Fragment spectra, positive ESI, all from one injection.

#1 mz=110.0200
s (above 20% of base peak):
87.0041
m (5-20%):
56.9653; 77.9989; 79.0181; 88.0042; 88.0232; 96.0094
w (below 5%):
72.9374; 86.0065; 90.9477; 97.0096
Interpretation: Likely magnesium adduct ion: MgC2H4N3O+. This scan alone may not settle the call. (p = 0.90). Observed at 4.5 min.

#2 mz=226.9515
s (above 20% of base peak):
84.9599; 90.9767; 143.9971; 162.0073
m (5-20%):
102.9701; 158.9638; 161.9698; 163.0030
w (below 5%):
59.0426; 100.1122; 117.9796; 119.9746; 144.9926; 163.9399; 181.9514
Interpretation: Likely salt cluster ion: C3HO4F3Na3+. (p = 0.94). Observed at 4.6 min.

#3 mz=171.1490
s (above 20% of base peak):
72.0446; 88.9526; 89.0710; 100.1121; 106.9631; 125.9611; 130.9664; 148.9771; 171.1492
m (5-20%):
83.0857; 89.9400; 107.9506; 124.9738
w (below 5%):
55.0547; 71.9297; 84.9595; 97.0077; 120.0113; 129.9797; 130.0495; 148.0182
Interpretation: C9H19N2O+; most likely C9H18N2O as [M+H]+. No structure assigned. Much of the strong signal is not assigned to this ion. Observed at 4.6 min.

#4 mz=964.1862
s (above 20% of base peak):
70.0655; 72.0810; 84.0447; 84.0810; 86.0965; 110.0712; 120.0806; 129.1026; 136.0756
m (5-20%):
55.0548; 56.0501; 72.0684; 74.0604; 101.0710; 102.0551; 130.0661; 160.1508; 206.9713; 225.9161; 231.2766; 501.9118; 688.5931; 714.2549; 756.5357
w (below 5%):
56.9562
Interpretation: Formula: undetermined. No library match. Observed at 4.6 min.

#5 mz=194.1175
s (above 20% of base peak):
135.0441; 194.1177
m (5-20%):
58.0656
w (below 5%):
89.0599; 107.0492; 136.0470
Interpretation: [M]+ of C11H16NO2; best candidate, uncertain: (4-carboxyphenyl)methyl-trimethylazanium, C[N+](C)(C)Cc1ccc(C(=O)O)cc1. (p = 0.58). Observed at 4.6 min.
Possible structures for C11H16NO2 [M]+ (probability): 0.58 (4-carboxyphenyl)methyl-trimethylazanium, C[N+](C)(C)Cc1ccc(C(=O)O)cc1; 0.06 (3-carboxyphenyl)methyl-trimethylazanium, C[N+](C)(C)Cc1cccc(C(=O)O)c1; 0.36 none of these
Fragment ions: m/z 58.0656 C3H8N+; m/z 107.0492 C7H7O+; m/z 135.0441 C8H7O2+; m/z 194.1177 C11H16NO2+ precursor

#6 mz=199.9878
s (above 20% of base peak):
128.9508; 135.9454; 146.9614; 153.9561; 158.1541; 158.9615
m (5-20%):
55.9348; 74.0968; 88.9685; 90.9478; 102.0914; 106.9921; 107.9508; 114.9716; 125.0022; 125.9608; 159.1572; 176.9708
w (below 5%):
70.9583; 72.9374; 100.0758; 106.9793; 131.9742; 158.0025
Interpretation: Likely iron adduct ion: FeC5H8N2O3+. (p = 0.93). Observed at 4.7 min.

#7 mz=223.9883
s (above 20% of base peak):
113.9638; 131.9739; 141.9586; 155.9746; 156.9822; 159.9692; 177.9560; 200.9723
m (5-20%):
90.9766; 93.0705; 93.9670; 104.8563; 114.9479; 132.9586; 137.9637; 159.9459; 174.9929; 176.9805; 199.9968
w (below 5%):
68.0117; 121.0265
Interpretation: Likely inorganic or metal-containing ion. (p = 0.80). Observed at 4.7 min.

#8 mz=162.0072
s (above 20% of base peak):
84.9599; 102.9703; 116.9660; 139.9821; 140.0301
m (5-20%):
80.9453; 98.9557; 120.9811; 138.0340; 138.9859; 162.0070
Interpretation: Likely inorganic or metal-containing ion. (p = 0.80). Observed at 4.7 min.

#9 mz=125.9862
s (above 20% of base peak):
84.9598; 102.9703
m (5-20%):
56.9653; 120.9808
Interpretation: Likely calcium adduct ion: CaC3H4NO2+. (p = 0.65). Observed at 4.7 min.

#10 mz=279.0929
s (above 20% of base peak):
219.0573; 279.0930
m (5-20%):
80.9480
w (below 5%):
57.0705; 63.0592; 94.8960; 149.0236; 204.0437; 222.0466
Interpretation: The ion is C18H16OP+. Observed at 4.7 min.

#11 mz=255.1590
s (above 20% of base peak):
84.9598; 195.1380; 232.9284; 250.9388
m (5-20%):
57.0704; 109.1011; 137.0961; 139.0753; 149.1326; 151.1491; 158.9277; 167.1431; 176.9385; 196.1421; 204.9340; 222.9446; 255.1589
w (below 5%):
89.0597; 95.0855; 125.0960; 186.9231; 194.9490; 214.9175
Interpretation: C14H23O4+; most likely C14H22O4 as [M+H]+. No structure assigned. (p = 0.89). Observed at 4.7 min.
Fragment ions: m/z 57.0704 C4H9+; m/z 109.1011 C8H13+; m/z 137.0961 C9H13O+; m/z 139.0753 C8H11O2+; m/z 149.1326 C11H17+; m/z 151.1491 C11H19+; m/z 167.1431 C11H19O+; m/z 195.1380 C12H19O2+; m/z 255.1589 C14H23O4+ precursor

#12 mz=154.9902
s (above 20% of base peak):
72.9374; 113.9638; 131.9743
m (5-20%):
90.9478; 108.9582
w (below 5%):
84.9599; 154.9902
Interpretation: Likely inorganic or metal-containing ion. (p = 0.80). Observed at 4.8 min.

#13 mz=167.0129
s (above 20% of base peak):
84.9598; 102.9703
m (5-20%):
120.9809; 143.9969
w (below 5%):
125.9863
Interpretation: Likely inorganic or metal-containing ion. (p = 0.80). Observed at 4.9 min.

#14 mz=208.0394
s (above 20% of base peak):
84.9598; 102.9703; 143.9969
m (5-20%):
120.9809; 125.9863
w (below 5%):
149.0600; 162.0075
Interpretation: Likely calcium adduct ion: CaC7H10N3O2+. (p = 0.80). Observed at 4.9 min.

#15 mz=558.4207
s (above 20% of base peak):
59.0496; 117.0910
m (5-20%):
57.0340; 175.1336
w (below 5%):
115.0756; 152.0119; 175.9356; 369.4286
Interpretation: [M+NH4]+ of C27H56O10, probably PPG (9), CC(O)COC(C)COC(C)COC(C)COC(C)COC(C)COC(C)COC(C)COC(C)CO. (p = 0.78). Observed at 4.9 min.
Possible structures for C27H56O10 [M+NH4]+ (probability): 0.78 PPG (9), CC(O)COC(C)COC(C)COC(C)COC(C)COC(C)COC(C)COC(C)COC(C)CO; 0.22 none of these
Fragment ions: m/z 57.0340 C3H5O+; m/z 59.0496 C3H7O+; m/z 117.0910 C6H13O2+; m/z 175.1336 C9H19O3+

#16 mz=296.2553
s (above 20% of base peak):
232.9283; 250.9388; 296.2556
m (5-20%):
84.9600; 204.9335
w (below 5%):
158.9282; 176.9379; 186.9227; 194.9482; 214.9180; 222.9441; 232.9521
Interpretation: Likely inorganic or metal-containing ion. (p = 0.80). Observed at 5.0 min.

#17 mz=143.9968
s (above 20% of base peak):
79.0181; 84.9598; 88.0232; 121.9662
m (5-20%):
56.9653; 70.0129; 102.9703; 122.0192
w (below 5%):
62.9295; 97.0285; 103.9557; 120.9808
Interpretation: Likely inorganic or metal-containing ion. This scan alone may not settle the call. (p = 0.78). Observed at 5.0 min.

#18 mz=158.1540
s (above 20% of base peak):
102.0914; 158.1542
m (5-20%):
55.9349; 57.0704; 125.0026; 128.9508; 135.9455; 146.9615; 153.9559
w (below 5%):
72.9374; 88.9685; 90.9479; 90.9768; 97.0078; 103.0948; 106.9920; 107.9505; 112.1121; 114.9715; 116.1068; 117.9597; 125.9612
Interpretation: C9H20NO+; most likely C9H19NO as [M+H]+. No structure assigned. Observed at 5.0 min.

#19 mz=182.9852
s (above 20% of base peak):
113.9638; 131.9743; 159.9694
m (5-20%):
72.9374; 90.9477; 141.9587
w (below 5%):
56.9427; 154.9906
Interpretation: Likely inorganic or metal-containing ion. (p = 0.80). Observed at 5.0 min.

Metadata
Run details: a blank or control run
